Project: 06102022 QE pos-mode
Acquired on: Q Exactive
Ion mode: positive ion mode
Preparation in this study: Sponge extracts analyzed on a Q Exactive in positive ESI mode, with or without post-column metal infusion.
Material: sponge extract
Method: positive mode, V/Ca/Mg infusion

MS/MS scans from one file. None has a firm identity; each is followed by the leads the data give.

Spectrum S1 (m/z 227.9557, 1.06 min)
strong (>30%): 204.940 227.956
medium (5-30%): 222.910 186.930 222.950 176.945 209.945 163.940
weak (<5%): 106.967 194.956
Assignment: Likely inorganic or metal-containing ion. Estimated probability 0.80.

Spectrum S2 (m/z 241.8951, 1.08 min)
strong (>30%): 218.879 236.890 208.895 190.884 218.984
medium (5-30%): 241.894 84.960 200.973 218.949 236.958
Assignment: Likely inorganic or metal-containing ion. Estimated probability 0.80.

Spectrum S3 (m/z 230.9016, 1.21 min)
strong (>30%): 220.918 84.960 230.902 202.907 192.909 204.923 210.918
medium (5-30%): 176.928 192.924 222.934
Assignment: Likely inorganic or metal-containing ion. Estimated probability 0.80.

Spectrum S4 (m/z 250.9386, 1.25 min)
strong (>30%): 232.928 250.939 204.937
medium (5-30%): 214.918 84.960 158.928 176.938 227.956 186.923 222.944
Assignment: Likely inorganic or metal-containing ion. Estimated probability 0.80.

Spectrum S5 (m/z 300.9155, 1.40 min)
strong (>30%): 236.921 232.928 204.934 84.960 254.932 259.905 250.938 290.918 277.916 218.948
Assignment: Likely inorganic or metal-containing ion. Estimated probability 0.80.

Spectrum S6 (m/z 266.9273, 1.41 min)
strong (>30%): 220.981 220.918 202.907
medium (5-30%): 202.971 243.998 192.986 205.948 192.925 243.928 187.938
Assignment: Likely inorganic or metal-containing ion. Estimated probability 0.80.

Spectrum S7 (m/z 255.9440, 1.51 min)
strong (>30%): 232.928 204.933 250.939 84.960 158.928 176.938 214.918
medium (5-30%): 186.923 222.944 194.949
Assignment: Likely inorganic or metal-containing ion. Estimated probability 0.80.

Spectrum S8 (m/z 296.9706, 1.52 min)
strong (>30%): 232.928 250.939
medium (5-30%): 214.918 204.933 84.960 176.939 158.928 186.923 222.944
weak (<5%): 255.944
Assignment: Likely inorganic or metal-containing ion. Estimated probability 0.80.

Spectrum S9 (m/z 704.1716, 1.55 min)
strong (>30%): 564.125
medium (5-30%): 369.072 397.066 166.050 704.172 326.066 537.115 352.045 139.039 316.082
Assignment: Ion formula probably C34H30N3O14+. Estimated probability 0.58.
Annotated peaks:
  m/z 704.172 C34H30N3O14+ (precursor)
  m/z 564.125 C27H22N3O11+ (C7H8O3 lost)
  m/z 537.115 C26H21N2O11+ (C8H9NO3 lost)
  m/z 397.066 C19H13N2O8+
  m/z 352.045 C18H10NO7+
  m/z 326.066 C17H12NO6+
  m/z 316.082 C16H14NO6+
  m/z 166.050 C8H8NO3+
  m/z 139.039 C7H7O3+

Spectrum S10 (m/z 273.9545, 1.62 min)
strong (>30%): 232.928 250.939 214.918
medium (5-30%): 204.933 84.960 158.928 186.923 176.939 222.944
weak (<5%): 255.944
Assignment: Likely inorganic or metal-containing ion. Estimated probability 0.80.

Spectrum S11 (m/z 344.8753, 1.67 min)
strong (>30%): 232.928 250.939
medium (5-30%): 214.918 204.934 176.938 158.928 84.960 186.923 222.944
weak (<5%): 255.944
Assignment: Likely inorganic or metal-containing ion. Estimated probability 0.80.

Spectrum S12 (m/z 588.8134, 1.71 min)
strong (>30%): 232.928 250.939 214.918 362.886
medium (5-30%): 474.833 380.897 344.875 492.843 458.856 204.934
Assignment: Likely inorganic or metal-containing ion. Estimated probability 0.80.

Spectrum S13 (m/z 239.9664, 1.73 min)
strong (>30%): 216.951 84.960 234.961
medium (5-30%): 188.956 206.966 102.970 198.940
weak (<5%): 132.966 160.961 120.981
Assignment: Likely inorganic or metal-containing ion. Estimated probability 0.80.

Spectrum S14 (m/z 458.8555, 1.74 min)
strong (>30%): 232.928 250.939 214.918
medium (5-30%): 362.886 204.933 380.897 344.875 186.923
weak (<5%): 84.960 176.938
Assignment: Likely inorganic or metal-containing ion. Estimated probability 0.80.

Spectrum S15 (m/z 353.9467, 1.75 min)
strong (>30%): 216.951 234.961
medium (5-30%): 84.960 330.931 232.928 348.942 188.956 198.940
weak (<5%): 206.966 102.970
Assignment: Likely inorganic or metal-containing ion. Estimated probability 0.80.

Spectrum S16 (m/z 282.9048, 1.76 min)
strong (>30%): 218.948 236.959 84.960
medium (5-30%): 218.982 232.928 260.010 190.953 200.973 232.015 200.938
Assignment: Likely inorganic or metal-containing ion. Estimated probability 0.80.

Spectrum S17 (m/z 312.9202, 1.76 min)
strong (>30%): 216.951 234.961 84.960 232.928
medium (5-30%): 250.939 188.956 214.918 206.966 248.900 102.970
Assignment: Likely inorganic or metal-containing ion. Estimated probability 0.80.

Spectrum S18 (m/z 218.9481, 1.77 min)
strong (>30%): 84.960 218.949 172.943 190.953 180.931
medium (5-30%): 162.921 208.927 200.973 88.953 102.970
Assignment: Likely inorganic or metal-containing ion. Estimated probability 0.80.

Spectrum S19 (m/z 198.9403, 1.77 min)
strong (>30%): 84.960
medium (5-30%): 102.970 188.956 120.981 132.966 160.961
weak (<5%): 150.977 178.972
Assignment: Likely inorganic or metal-containing ion. Estimated probability 0.80.

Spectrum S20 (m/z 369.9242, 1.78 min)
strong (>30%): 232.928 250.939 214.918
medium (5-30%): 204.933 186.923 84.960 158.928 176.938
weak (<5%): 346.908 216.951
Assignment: Likely inorganic or metal-containing ion. Estimated probability 0.80.

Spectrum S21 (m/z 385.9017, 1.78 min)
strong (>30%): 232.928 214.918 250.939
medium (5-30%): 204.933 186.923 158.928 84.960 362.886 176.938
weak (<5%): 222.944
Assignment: Likely inorganic or metal-containing ion. Estimated probability 0.80.

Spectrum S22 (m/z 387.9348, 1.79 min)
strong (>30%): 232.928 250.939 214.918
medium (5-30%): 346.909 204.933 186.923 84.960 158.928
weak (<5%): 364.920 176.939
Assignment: Likely inorganic or metal-containing ion. Estimated probability 0.80.

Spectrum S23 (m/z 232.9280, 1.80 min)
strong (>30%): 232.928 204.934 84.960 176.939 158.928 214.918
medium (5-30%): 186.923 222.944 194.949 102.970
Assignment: Likely inorganic or metal-containing ion. Estimated probability 0.80.

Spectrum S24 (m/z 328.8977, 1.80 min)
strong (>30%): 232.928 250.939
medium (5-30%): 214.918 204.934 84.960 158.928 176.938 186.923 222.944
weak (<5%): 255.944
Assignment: Likely inorganic or metal-containing ion. Estimated probability 0.80.

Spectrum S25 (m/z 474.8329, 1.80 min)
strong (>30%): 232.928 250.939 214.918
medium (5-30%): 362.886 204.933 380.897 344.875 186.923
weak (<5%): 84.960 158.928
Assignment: Likely inorganic or metal-containing ion. Estimated probability 0.80.

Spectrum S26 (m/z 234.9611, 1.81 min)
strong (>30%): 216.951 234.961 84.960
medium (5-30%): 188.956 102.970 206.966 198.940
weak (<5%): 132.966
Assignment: Likely inorganic or metal-containing ion. Estimated probability 0.80.

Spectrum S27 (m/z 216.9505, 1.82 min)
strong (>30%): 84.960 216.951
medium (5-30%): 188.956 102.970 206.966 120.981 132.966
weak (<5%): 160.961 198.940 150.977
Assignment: Likely inorganic or metal-containing ion. Estimated probability 0.80.

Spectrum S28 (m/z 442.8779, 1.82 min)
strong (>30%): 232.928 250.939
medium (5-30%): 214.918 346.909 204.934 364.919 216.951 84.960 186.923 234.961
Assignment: Likely inorganic or metal-containing ion. Estimated probability 0.80.

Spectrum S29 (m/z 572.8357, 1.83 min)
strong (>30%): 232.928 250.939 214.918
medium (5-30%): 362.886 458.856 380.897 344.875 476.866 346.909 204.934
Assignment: Likely inorganic or metal-containing ion. Estimated probability 0.80.

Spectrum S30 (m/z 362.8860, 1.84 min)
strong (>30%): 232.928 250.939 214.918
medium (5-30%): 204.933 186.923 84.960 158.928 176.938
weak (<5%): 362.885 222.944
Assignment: Likely inorganic or metal-containing ion. Estimated probability 0.80.

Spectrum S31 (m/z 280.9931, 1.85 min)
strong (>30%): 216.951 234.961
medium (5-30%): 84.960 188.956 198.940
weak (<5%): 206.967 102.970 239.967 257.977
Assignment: Likely inorganic or metal-containing ion. Estimated probability 0.80.

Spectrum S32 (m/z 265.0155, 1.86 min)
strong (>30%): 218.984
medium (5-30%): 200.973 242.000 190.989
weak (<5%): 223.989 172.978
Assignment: Likely metal adduct ion. Estimated probability 0.66.

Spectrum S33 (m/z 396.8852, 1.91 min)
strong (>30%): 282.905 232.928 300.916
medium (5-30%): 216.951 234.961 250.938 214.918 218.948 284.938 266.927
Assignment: Likely inorganic or metal-containing ion. Estimated probability 0.80.

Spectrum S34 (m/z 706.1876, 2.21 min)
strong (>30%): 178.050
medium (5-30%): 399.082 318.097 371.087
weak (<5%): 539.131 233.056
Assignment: Ion formula probably C34H32N3O14+. Estimated probability 0.59.
Annotated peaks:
  m/z 539.131 C26H23N2O11+ (C8H9NO3 lost)
  m/z 399.082 C19H15N2O8+
  m/z 318.097 C16H16NO6+
  m/z 178.050 C9H8NO3+
